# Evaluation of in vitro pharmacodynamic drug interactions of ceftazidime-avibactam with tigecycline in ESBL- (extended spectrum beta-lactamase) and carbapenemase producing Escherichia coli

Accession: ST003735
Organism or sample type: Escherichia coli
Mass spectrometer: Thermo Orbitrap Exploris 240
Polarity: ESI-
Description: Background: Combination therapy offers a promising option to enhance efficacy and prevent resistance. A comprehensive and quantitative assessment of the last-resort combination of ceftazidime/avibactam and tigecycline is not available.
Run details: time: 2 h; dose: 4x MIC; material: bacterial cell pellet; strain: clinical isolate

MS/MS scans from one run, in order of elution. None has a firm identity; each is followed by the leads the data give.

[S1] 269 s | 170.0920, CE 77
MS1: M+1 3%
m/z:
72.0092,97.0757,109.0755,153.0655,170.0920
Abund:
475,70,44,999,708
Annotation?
Precursor loses NH3 to 153.0655.

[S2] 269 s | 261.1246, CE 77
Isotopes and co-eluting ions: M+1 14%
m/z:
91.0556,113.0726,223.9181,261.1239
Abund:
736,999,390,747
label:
C7H7- (loss of C7H10N2O3),C5H9N2O- (loss of C9H8O2),-,C14H17N2O3- precursor
Identity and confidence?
Ion C14H17N2O3-, likely [M-H]- of C14H18N2O3; structure open.
Ranked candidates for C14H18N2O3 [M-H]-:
- Prolylyphenylalanine, O=C(O)C(Cc1ccccc1)NC(=O)C1CCCN1, p=14%
- 4-[2-(cyclopropylmethylcarbamoylamino)ethyl]benzoic acid, O=C(NCCc1ccc(C(=O)O)cc1)NCC1CC1, p=6%
- none of these, p=80%

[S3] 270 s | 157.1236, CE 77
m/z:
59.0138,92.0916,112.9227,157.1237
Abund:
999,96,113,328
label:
C2H3O2- (loss of C7H14),-,-,C9H17O2- precursor
What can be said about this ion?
Ion C9H17O2-, likely [M-H]- of C9H18O2; structure open. The spectrum may be mixed.
Ranked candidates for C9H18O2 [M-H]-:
- Heptyl acetate, CCCCCCCOC(C)=O, p=28%
- none of these, p=72%

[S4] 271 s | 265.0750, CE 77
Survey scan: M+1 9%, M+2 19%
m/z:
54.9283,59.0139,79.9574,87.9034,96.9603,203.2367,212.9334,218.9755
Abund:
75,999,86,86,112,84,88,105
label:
-,C2H3O2-,-,-,HO4S- (loss of C10H16O2),-,-,-
Which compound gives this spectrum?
Ion C10H17O6S-, likely [M-H]- of C10H18O6S; structure open. A better scan would help confirm this.

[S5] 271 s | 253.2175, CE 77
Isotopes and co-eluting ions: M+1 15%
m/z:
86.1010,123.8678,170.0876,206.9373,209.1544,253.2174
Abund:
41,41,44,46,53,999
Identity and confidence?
Ion C16H29O2-, likely [M-H]- of C16H30O2; structure open.

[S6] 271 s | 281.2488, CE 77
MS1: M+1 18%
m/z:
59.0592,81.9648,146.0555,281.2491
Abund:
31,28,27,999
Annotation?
Composition C18H33O2-; not identified further.

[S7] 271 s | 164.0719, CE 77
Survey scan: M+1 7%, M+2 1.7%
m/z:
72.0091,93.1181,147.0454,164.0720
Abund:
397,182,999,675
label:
C2H2NO2- (loss of C7H8),-,C9H7O2- (loss of NH3),C9H10NO2- precursor
Which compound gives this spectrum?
Ion C9H10NO2-, likely [M-H]- of C9H11NO2; structure open.
Ranked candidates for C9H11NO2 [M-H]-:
- Phenylalanine, NC(Cc1ccccc1)C(=O)O, p=34%
- none of these, p=66%

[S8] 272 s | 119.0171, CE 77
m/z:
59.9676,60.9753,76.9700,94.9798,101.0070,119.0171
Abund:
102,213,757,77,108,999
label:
-,CHOS- (loss of C3H6O),CHO2S- (loss of C3H6),-,C4H5OS- (loss of H2O),C4H7O2S- precursor
What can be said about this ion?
Best ion formula, uncertain: C4H7O2S-.
